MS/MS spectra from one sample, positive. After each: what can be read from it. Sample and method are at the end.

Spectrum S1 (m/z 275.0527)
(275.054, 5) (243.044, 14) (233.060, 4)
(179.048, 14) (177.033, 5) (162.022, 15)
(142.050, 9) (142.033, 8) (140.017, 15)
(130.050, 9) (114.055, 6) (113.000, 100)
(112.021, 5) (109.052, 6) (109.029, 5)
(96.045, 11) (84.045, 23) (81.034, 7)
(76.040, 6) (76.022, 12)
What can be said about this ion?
Best ion formula, uncertain: C7H16O9P+. This scan alone may not settle the call. It comes off at 0.3 min.

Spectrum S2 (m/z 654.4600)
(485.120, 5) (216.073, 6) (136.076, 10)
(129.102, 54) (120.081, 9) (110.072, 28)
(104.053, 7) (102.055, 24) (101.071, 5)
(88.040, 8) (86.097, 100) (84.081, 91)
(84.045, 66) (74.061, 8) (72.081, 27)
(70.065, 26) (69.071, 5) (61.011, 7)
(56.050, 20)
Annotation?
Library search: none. Formula: undetermined. It comes off at 4.5 min.

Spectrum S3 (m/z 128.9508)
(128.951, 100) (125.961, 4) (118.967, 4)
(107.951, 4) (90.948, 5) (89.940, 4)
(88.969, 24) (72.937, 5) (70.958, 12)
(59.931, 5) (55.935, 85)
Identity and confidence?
Likely inorganic or metal-containing ion. Confidence 0.80. It comes off at 4.5 min.

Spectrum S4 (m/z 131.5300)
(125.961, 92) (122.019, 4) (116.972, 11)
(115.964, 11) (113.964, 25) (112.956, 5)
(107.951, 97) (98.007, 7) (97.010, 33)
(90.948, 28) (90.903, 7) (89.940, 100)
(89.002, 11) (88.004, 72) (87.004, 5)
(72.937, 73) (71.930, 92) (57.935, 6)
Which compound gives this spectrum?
Likely inorganic or metal-containing ion. Confidence 0.80. It comes off at 4.8 min.

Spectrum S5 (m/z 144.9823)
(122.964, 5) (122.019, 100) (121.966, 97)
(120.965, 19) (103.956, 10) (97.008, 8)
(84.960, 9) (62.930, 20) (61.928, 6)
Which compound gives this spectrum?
Likely inorganic or metal-containing ion. Confidence 0.80. It comes off at 5.2 min.

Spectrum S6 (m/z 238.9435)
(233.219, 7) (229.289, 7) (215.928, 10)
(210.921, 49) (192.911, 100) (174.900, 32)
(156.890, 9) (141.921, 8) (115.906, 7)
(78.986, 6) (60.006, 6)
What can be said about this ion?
Likely inorganic or metal-containing ion. Confidence 0.80. It comes off at 5.6 min.

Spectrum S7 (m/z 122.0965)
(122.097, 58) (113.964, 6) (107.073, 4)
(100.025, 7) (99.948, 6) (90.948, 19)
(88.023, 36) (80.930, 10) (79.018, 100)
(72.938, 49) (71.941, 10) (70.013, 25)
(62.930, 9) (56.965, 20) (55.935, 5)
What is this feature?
Best ion formula, uncertain: C8H12N+. Another ion of the same compound would help confirm this. Much of the strong signal is not assigned to this ion. It comes off at 5.8 min.

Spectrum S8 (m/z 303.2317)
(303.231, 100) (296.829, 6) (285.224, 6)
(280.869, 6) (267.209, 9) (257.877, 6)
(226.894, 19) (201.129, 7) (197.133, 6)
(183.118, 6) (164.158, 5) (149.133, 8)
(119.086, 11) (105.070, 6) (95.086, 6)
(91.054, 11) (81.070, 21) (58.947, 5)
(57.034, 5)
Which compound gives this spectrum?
The ion is C20H31O2+. It comes off at 6.5 min.

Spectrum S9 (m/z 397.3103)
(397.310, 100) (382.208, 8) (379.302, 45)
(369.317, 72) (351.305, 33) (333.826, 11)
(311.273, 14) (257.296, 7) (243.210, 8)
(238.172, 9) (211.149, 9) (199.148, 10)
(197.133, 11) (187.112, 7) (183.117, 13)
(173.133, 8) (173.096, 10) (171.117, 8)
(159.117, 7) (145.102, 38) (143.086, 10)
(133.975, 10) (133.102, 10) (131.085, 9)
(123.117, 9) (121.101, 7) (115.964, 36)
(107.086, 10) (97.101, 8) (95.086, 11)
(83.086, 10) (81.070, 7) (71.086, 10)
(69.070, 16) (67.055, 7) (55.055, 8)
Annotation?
The ion is C27H41O2+. Confidence 1.00. It comes off at 6.6 min.
Fragment ions: 55.055 = C4H7+; 67.055 = C5H7+; 69.070 = C5H9+; 71.086 = C5H11+; 81.070 = C6H9+; 83.086 = C6H11+; 95.086 = C7H11+; 97.101 = C7H13+; 107.086 = C8H11+; 121.101 = C9H13+; 123.117 = C9H15+; 131.085 = C10H11+; 133.102 = C10H13+; 143.086 = C11H11+; 145.102 = C11H13+; 159.117 = C12H15+; 171.117 = C13H15+; 173.096 = C12H13O+; 173.133 = C13H17+; 183.117 = C14H15+; 187.112 = C13H15O+; 197.133 = C15H17+; 199.148 = C15H19+; 211.149 = C16H19+; 238.172 = C18H22+•; 243.210 = C18H27+; 351.305 = C26H39+ (loss of CH2O2); 397.310 = C27H41O2+ precursor

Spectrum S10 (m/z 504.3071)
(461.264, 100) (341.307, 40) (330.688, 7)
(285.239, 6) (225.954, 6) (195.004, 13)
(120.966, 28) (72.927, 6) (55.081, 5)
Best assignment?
Tentatively the lipid LPE 18:0 (C23H48NO7P, [M+Na]+). This scan alone may not settle the call. Confidence 0.57. It comes off at 6.8 min.
Fragment ions: 341.307 = C21H41O3+; 461.264 = C21H43NaO7P+ (loss of C2H5N)

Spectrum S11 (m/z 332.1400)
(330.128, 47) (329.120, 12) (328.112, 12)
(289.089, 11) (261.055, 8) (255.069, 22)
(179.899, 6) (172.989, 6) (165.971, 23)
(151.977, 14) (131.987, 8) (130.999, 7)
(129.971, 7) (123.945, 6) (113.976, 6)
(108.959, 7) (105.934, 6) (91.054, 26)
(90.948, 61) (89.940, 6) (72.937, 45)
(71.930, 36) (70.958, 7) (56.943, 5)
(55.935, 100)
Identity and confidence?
Reads as iron adduct ion (FeC14H27N3ONa+). Confidence 0.55. It comes off at 7.5 min.

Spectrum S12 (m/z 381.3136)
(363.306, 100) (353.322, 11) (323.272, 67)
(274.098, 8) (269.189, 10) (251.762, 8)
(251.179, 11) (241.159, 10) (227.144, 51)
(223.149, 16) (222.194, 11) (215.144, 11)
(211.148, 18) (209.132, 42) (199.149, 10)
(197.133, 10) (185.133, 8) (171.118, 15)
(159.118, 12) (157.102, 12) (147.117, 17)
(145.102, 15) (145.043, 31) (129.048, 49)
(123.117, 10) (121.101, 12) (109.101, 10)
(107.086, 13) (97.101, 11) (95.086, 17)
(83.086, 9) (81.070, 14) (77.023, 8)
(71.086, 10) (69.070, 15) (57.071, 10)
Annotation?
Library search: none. Formula: undetermined. It comes off at 7.8 min.

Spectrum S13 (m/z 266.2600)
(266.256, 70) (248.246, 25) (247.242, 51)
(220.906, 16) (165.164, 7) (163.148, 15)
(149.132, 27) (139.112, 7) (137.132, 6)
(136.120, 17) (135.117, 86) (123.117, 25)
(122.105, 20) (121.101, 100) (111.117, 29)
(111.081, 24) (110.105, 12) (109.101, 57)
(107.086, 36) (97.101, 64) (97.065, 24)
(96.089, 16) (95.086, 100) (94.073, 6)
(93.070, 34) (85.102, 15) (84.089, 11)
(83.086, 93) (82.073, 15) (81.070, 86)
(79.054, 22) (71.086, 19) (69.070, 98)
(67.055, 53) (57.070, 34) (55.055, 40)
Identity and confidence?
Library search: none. Formula candidates: C16H32N3+, score 0.46. It comes off at 7.9 min.

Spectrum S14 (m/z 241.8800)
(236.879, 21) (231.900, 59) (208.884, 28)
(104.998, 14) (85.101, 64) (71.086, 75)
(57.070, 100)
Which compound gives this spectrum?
Likely inorganic or metal-containing ion. This scan alone may not settle the call. Confidence 0.78. It comes off at 8.7 min.

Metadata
Organism or sample type: Mus musculus
MS platform: Q Exactive
Study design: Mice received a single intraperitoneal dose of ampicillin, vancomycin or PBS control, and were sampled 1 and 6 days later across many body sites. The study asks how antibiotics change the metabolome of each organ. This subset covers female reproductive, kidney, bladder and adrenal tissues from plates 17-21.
Sex: female
Method: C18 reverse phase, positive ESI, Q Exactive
Extract: methanol-water (1:1)
Material: bladder
Data set: ABX 3D Mouse Plates 17-21
